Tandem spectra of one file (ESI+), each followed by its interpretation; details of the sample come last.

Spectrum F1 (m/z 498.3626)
447.3467 5
438.1796 3
437.1774 3
233.1744 3
177.1125 2
175.1327 10 C9H19O3+
175.1117 3
155.1430 3
147.1170 2
133.1008 3
133.0858 8
131.0852 2
121.1010 2
119.0856 3
117.0909 34 C6H13O2+
115.0753 44 C6H11O2+
109.1012 4 C8H13+
107.0854 3
105.0700 4
99.0806 3
97.0648 10 C6H9O+
95.0856 5 C7H11+
93.0699 3
89.0597 14 C4H9O2+
87.0440 5 C4H7O2+
86.0964 2
85.0647 2
81.0700 5 C6H9+
79.0544 2
73.0285 4 C3H5O2+
69.0701 4 C5H9+
67.0544 3
59.0495 100 C3H7O+
57.0339 9 C3H5O+
Call: Ion C24H52NO9+, likely [M+NH4]+ of C24H48O9; structure open. (p = 0.81). Eluted at 279 s.

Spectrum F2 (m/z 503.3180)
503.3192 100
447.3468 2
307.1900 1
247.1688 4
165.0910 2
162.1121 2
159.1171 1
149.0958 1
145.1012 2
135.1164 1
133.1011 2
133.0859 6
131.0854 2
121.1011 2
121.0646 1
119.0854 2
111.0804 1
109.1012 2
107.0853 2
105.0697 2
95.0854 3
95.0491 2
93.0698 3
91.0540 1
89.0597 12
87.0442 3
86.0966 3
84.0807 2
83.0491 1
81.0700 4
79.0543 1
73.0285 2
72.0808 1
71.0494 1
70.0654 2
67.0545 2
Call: Small ions: 159.1171 C12H15+, 145.1012 C11H13+, 135.1164 C10H15+, 131.0854 C10H11+, 121.1011 C9H13+, 119.0854 C9H11+, 111.0804 C7H11O+, 109.1012 C8H13+, 107.0853 C8H11+, 105.0697 C8H9+, 95.0854 C7H11+, 95.0491 C6H7O+, 93.0698 C7H9+, 91.0540 C7H7+, 89.0597 C4H9O2+, 87.0442 C4H7O2+, 86.0966 C5H12N+, 84.0807 C5H10N+, 83.0491 C5H7O+, 81.0700 C6H9+, 79.0543 C6H7+, 73.0285 C3H5O2+, 72.0808 C4H10N+, 71.0494 C4H7O+, 70.0654 C4H8N+, 67.0545 C5H7+. Commonly read as 89.0597 (polyethylene glycol unit), 86.0966 (leucine or isoleucine immonium), 70.0654 (proline immonium), though other structures fit. Formula: undetermined. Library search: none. Eluted at 279 s.

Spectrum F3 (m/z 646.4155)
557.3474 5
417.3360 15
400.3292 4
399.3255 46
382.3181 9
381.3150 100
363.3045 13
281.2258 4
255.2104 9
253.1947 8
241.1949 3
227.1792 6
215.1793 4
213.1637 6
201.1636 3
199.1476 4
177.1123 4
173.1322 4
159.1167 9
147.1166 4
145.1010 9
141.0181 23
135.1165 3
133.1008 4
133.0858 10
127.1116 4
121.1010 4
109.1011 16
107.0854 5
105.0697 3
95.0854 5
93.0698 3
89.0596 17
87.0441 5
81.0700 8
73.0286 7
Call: Ion C33H60NO11+, likely [M+NH4]+ of C33H56O11; structure open. Eluted at 279 s.

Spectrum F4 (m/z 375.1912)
357.2790 3
329.1524 15
298.1725 5
297.1688 15 C16H25O5+ (loss of C4H2N2)
284.1102 6
283.1071 100
255.1126 19 C15H15N2O2+ (loss of C5H12O3)
242.1000 4
241.0970 64 C14H13N2O2+ (loss of C6H14O3)
240.0889 5
238.1519 3
237.1484 12 C14H21O3+ (loss of C6H6N2O2)
229.0970 14 C13H13N2O2+ (loss of C7H14O3)
226.0736 12 C13H10N2O2+•
213.1020 3
195.1376 4
178.1309 3
177.1273 14 C12H17O+ (loss of C8H10N2O4)
161.1327 3
160.1203 3
159.1168 12 C12H15+
149.1325 3
135.1167 7 C10H15+
133.1010 5
131.0855 5 C10H11+
121.0648 3
119.0855 11 C9H11+
117.0698 4
107.0855 5 C8H11+
105.0699 6 C8H9+
95.0854 3
95.0491 3
93.0698 6 C7H9+
91.0542 4
81.0700 4 C6H9+
55.0183 3
Call: Ion C20H27N2O5+, likely [M+H]+ of C20H26N2O5; structure open. (p = 0.88). Eluted at 280 s.

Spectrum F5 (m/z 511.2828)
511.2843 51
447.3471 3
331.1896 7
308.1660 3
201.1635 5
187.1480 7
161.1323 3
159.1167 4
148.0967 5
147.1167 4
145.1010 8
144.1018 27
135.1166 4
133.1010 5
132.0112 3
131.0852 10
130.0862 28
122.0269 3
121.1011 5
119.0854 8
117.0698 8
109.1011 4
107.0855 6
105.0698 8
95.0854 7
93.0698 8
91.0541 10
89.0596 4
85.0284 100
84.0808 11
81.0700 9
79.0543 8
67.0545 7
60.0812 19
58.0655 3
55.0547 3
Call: Small ions: 145.1010 C11H13+, 144.1018 C7H14NO2+, 131.0852 C10H11+, 130.0862 C6H12NO2+, 119.0854 C9H11+, 117.0698 C9H9+, 107.0855 C8H11+, 105.0698 C8H9+, 95.0854 C7H11+, 93.0698 C7H9+, 91.0541 C7H7+, 85.0284 C4H5O2+, 84.0808 C5H10N+, 81.0700 C6H9+, 79.0543 C6H7+, 67.0545 C5H7+, 60.0812 C3H10N+. Commonly read as 85.0284 (the acylcarnitine marker), though other structures fit. Candidate ion formulas, none certain: C26H43N2O6S+, score 0.46. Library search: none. Eluted at 280 s.

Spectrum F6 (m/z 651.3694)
651.3785 18 precursor
476.3423 9
475.3390 100 C27H48NaO5+ (loss of C6H8O6)
447.3457 5
351.1301 6 C14H23O10+
221.1367 4
210.1159 4
177.1122 15 C8H17O4+
166.0896 4
165.0908 5 C10H13O2+
133.0858 42
131.0850 5 C10H11+
131.0701 5 C6H11O3+
124.0807 6
115.0752 4
109.1008 4 C8H13+
109.0645 4
105.0696 5 C8H9+
103.0390 5 C4H7O3+
102.0675 12
95.0854 5 C7H11+
95.0489 5 C6H7O+
93.0697 6 C7H9+
91.0540 6 C7H7+
90.0628 4
89.0597 87 C4H9O2+
87.0440 26 C4H7O2+
83.0492 10 C5H7O+
81.0699 8 C6H9+
81.0338 5 C5H5O+
80.0545 10
79.0545 6 C6H7+
73.0649 8 C4H9O+
73.0286 23 C3H5O2+
71.0494 4
67.0545 6 C5H7+
Call: Ion C33H56NaO11+, likely [M+Na]+ of C33H56O11; structure open. Likely class: Steroids and steroid derivatives. Another ion of the same compound would help confirm this. (p = 0.86). Eluted at 281 s.

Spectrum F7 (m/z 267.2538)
267.2541 100 precursor
223.1805 2
196.1835 4
196.1674 2
183.1686 2
182.1650 38 C10H20N3+ (loss of C5H11N)
111.0915 3 C6H11N2+ (loss of C9H20N2)
97.0759 30 C5H9N2+ (loss of C10H22N2)
87.0997 1
86.0964 65 C5H12N+ (loss of C10H19N3)
72.0810 4 C4H10N+ (loss of C11H21N3)
69.0701 3 C5H9+ (loss of C10H22N4)
Call: Ion C15H31N4+, likely [M+H]+ of C15H30N4; structure open. (p = 0.76). Eluted at 281 s.

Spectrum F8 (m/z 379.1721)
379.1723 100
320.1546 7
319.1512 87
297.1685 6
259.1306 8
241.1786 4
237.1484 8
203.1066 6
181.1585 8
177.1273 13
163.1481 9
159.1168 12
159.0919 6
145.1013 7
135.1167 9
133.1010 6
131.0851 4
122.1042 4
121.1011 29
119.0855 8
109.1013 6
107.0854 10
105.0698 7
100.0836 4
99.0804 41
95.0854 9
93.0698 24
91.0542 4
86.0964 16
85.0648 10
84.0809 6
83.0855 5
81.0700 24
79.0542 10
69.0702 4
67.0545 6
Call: Losses from the precursor: C2H4O2 to 319.1512. Small ions: 163.1481 C12H19+, 159.1168 C12H15+, 159.0919 C10H11N2+, 145.1013 C11H13+, 135.1167 C10H15+, 121.1011 C9H13+, 119.0855 C9H11+, 109.1013 C8H13+, 107.0854 C8H11+, 105.0698 C8H9+, 99.0804 C6H11O+, 95.0854 C7H11+, 93.0698 C7H9+, 91.0542 C7H7+, 86.0964 C5H12N+, 85.0648 C5H9O+, 84.0809 C5H10N+, 83.0855 C6H11+, 81.0700 C6H9+, 79.0542 C6H7+, 67.0545 C5H7+. Commonly read as 86.0964 (leucine or isoleucine immonium), though other structures fit. Candidate ion formulas, none certain: C16H23N6O5+, score 0.33. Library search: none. Eluted at 281 s.

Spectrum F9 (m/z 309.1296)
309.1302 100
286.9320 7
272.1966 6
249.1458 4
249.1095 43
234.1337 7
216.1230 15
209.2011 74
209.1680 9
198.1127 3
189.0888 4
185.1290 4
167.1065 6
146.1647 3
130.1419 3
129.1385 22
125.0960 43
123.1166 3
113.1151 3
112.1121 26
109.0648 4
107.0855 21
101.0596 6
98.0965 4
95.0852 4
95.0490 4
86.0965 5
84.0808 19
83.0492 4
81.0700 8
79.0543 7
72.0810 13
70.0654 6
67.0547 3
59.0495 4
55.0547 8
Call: Losses from the precursor: C2H4O2 to 249.1095. Small ions: 125.0960 C8H13O+, 107.0855 C8H11+, 101.0596 C5H9O2+, 98.0965 C6H12N+, 95.0852 C7H11+, 95.0490 C6H7O+, 86.0965 C5H12N+, 84.0808 C5H10N+, 83.0492 C5H7O+, 81.0700 C6H9+, 79.0543 C6H7+, 72.0810 C4H10N+, 70.0654 C4H8N+, 55.0547 C4H7+. Commonly read as 84.0808 (lysine or pipecolate immonium), though other structures fit. Formula: undetermined. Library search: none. Eluted at 282 s.

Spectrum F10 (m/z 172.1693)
172.1694 100 precursor
154.1221 10
154.0863 8
150.0141 52
148.9765 5
148.0182 6
139.0181 13
132.0037 13
131.1177 8
130.1591 18 C8H20N+ (loss of C2H2O)
126.1275 5 C8H16N+ (loss of C2H6O)
126.0914 10
122.0191 36
121.0076 8
116.1068 19 C6H14NO+ (loss of C4H8)
114.0912 11 C6H12NO+ (loss of C4H10)
112.0755 4
109.1012 4 C8H13+ (loss of C2H9NO)
99.0032 5
98.1044 4
97.1012 24 C7H13+ (loss of C3H9NO)
97.0075 10
89.0709 7
88.9526 5
86.0965 22 C5H12N+ (loss of C5H10O)
84.0809 7 C5H10N+ (loss of C5H12O)
83.0856 24 C6H11+ (loss of C4H11NO)
72.0810 4 C4H10N+ (loss of C6H12O)
72.0446 6 C3H6NO+ (loss of C7H16)
71.0858 5 C5H11+ (loss of C5H11NO)
70.0653 5 C4H8N+ (loss of C6H14O)
69.0701 30 C5H9+ (loss of C5H13NO)
67.0545 4 C5H7+ (loss of C5H15NO)
60.0448 10 C2H6NO+ (loss of C8H16)
57.0703 11 C4H9+ (loss of C6H13NO)
55.0547 26 C4H7+ (loss of C6H15NO)
Call: Ion C10H22NO+, likely [M+H]+ of C10H21NO; structure open. (p = 0.90). Eluted at 283 s.

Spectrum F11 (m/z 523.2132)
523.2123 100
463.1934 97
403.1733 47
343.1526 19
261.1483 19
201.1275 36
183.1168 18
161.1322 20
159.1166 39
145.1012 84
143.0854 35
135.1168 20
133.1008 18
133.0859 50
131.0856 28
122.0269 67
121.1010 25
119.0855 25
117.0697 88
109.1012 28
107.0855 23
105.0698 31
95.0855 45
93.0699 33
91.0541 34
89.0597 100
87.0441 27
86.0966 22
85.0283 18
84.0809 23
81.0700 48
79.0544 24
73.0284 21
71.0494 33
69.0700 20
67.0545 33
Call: Losses from the precursor: C2H4O2 to 463.1934. Small ions: 161.1322 C12H17+, 159.1166 C12H15+, 145.1012 C11H13+, 143.0854 C11H11+, 135.1168 C10H15+, 131.0856 C10H11+, 121.1010 C9H13+, 119.0855 C9H11+, 117.0697 C9H9+, 109.1012 C8H13+, 107.0855 C8H11+, 105.0698 C8H9+, 95.0855 C7H11+, 93.0699 C7H9+, 91.0541 C7H7+, 89.0597 C4H9O2+, 87.0441 C4H7O2+, 86.0966 C5H12N+, 85.0283 C4H5O2+, 84.0809 C5H10N+, 81.0700 C6H9+, 79.0544 C6H7+, 73.0284 C3H5O2+, 71.0494 C4H7O+, 69.0700 C5H9+, 67.0545 C5H7+. Commonly read as 91.0541 (benzyl or tropylium), 89.0597 (polyethylene glycol unit), 86.0966 (leucine or isoleucine immonium), though other structures fit. Formula: undetermined. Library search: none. Eluted at 283 s.

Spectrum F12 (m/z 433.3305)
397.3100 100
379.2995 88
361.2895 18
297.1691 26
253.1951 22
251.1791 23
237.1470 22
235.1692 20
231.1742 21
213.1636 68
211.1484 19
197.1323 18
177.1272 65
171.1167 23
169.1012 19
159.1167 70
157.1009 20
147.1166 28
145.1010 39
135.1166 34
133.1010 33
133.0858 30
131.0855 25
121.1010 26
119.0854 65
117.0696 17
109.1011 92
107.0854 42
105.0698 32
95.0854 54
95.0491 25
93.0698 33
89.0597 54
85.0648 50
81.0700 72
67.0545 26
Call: Losses from the precursor: 2 H2O to 397.3100, 3 H2O to 379.2995. Small ions: 171.1167 C13H15+, 169.1012 C13H13+, 159.1167 C12H15+, 157.1009 C12H13+, 147.1166 C11H15+, 145.1010 C11H13+, 135.1166 C10H15+, 131.0855 C10H11+, 121.1010 C9H13+, 119.0854 C9H11+, 117.0696 C9H9+, 109.1011 C8H13+, 107.0854 C8H11+, 105.0698 C8H9+, 95.0854 C7H11+, 95.0491 C6H7O+, 93.0698 C7H9+, 89.0597 C4H9O2+, 85.0648 C5H9O+, 81.0700 C6H9+, 67.0545 C5H7+. Commonly read as 89.0597 (polyethylene glycol unit), though other structures fit. Formula: undetermined. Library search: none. Eluted at 284 s.

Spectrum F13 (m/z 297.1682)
297.1659 36
237.1469 8
232.9280 9
177.1273 52 C12H17O+ (loss of C4H8O4)
159.1167 87 C12H15+ (loss of C4H10O5)
144.0931 9
135.1166 41 C10H15+ (loss of C6H10O5)
135.0803 11 C9H11O+ (loss of C7H14O4)
133.1010 38
131.0854 44 C10H11+ (loss of C6H14O5)
123.0804 5 C8H11O+ (loss of C8H14O4)
121.1009 7 C9H13+ (loss of C7H12O5)
121.0647 19 C8H9O+ (loss of C8H16O4)
119.0854 100 C9H11+ (loss of C7H14O5)
117.0697 32 C9H9+ (loss of C7H16O5)
111.0804 11 C7H11O+ (loss of C9H14O4)
109.0647 8 C7H9O+ (loss of C9H16O4)
107.0854 33 C8H11+ (loss of C8H14O5)
105.0698 29 C8H9+ (loss of C8H16O5)
97.0647 16 C6H9O+
95.0854 23 C7H11+
95.0490 77 C6H7O+
93.0698 83 C7H9+
91.0541 44 C7H7+
86.0964 8
85.0648 13 C5H9O+
84.0809 5
83.0491 6 C5H7O+
81.0700 22 C6H9+
79.0543 19 C6H7+
71.0493 27 C4H7O+
69.0701 9 C5H9+
67.0545 12 C5H7+
57.0703 4 C4H9+
57.0339 5 C3H5O+
55.0547 4 C4H7+
Call: Best ion formula, uncertain: C16H25O5+. The call may need more than this one scan. (p = 0.54). Eluted at 284 s.

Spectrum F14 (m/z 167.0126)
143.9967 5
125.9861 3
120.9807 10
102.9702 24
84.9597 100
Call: Likely inorganic or metal-containing ion. (p = 0.80). Eluted at 284 s.

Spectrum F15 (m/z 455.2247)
455.2232 100 precursor
402.3081 48
401.3049 99
395.2041 61 C19H32NaO7+ (loss of C2H4O2)
384.2975 14
383.2942 27
366.2869 8
365.2833 16
335.1823 32 C17H28NaO5+ (loss of C4H8O4)
275.1609 16 C15H24NaO3+ (loss of C6H12O6)
193.1585 9 C13H21O+
175.1479 19 C13H19+
159.1168 9 C12H15+
149.1324 11 C11H17+
147.1165 14 C11H15+
145.1012 8 C11H13+
135.1167 10 C10H15+
133.1010 28
129.0910 19 C7H13O2+
121.1011 13 C9H13+
119.0854 25 C9H11+
111.0805 12 C7H11O+
109.1011 18 C8H13+
107.0854 19 C8H11+
105.0698 20 C8H9+
97.0648 8 C6H9O+
95.0854 34 C7H11+
93.0698 21 C7H9+
91.0542 13 C7H7+
89.0597 11 C4H9O2+
86.0965 8
85.0648 64 C5H9O+
81.0700 18 C6H9+
79.0543 8 C6H7+
71.0494 19 C4H7O+
67.0545 16 C5H7+
Call: Ion C21H36NaO9+, likely [M+Na]+ of C21H36O9; structure open. (p = 0.77). Eluted at 285 s.

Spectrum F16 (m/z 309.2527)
309.2527 100 precursor
290.2064 1
286.9317 3
272.1965 1
249.1462 7
249.1098 5
234.1335 3
216.1230 5
209.2011 15 C13H25N2+ (loss of C5H8O2)
198.1122 1
185.1286 2 C9H17N2O2+ (loss of C9H16)
167.1433 1 C11H19O+ (loss of C7H14N2O)
149.1325 1 C11H17+ (loss of C7H16N2O2)
146.1649 1
130.1420 1
129.1384 8 C7H17N2+ (loss of C11H16O2)
125.0961 3 C8H13O+ (loss of C10H20N2O)
113.1152 1
112.1120 7 C7H14N+ (loss of C11H19NO2)
109.1007 1 C8H13+
107.0854 4 C8H11+
101.0597 2 C5H9O2+
98.0963 1 C6H12N+
95.0854 1 C7H11+
95.0490 1 C6H7O+
93.0698 1 C7H9+
86.0965 2 C5H12N+
84.0808 7 C5H10N+
81.0700 2 C6H9+
79.0544 1 C6H7+
72.0810 5 C4H10N+
70.0654 2 C4H8N+
69.0701 2 C5H9+
59.0495 1 C3H7O+
57.0703 1 C4H9+
55.0546 2 C4H7+
Call: Best ion formula, uncertain: C18H33N2O2+. Another ion of the same compound would help confirm this. (p = 0.59). Eluted at 285 s.

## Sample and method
Species: Homo sapiens
Acquired on: Q Exactive
Study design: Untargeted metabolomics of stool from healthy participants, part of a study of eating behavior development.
Extract: ethanol-water (9:1)
Material: stool
Clinical group: healthy
Method: C18 RP-UHPLC, Q Exactive, positive mode
Study: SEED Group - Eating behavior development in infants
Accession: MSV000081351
